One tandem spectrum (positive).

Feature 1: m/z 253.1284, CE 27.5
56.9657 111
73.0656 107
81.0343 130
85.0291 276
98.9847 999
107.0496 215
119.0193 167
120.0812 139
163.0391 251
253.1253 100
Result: Mass differences fit C6H12O6 to 73.0656. By mass alone: 120.0812 C8H10N+, 81.0343 C5H5O+. No formula scored well. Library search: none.

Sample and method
Organism listed for the study: Nyssa sinensis
Instrument: Q Exactive
Study: Reference metabolome of Nyssa sinensis, several tissues, redundant spectra removed
